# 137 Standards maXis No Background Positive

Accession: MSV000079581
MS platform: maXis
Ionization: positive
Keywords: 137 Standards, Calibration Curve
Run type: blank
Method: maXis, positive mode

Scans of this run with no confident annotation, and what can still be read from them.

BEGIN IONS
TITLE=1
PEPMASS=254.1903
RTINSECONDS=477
110.059 105
116.103 97
119.070 99
120.081 999 C8H10N+
121.083 157
125.099 103
134.097 95 C9H12N+
135.101 144
168.084 95
169.090 128
170.033 103
170.096 321 C12H12N+ (loss of C6H12)
173.909 102
175.952 100
177.022 99
192.919 193
223.086 102
254.189 725 precursor
END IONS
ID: Ion formula probably C18H24N+.

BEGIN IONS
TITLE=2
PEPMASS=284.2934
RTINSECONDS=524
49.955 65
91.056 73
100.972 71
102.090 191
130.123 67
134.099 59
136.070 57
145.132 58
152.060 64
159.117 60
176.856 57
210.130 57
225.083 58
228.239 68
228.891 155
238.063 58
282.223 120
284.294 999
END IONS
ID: Ion formula probably C18H38NO+.

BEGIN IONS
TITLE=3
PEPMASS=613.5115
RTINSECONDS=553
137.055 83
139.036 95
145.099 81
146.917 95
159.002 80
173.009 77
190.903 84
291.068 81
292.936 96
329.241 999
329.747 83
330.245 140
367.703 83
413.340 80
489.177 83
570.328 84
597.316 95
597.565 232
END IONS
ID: No confident match or formula.

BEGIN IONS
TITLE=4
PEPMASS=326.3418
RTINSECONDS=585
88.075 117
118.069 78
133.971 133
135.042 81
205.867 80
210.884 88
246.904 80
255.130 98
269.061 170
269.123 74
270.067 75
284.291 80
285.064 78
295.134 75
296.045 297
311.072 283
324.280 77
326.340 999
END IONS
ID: Unknown.

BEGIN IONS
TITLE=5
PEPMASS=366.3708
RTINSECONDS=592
100.069 103
116.107 108 C6H14NO+
137.132 142 C10H17+
143.080 78
145.017 99
147.120 78
149.140 77
160.980 72
184.165 78
199.024 83
205.160 100
228.157 80
256.264 78 C16H34NO+
284.293 999 C18H38NO+ (loss of C6H10)
285.294 268
291.122 84
364.272 74
366.375 188 precursor
END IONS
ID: Ion formula C24H48NO+; adduct and structure open. A better scan would help confirm this.

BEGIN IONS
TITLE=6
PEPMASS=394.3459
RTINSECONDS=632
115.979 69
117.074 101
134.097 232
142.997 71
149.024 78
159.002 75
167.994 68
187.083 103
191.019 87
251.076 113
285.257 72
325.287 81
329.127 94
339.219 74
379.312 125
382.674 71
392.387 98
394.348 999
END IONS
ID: No annotation.

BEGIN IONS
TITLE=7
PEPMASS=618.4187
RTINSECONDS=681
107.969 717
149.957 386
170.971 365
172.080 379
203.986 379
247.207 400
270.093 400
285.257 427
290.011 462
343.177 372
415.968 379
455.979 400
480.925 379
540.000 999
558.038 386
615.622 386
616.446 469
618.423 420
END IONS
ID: Ion formula probably C32H60NO10+. The call may need more than this one scan. Some main peaks are unassigned, so the spectrum may be mixed.

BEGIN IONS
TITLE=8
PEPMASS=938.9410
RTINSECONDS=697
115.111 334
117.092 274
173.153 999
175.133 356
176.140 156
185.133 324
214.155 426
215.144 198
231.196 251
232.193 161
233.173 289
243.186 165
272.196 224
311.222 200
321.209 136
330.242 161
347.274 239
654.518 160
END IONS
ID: No annotation.

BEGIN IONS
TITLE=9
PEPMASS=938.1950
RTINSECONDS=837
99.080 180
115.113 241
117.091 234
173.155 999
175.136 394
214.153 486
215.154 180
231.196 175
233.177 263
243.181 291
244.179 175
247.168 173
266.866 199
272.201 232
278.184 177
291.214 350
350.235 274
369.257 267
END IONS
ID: Unassigned.
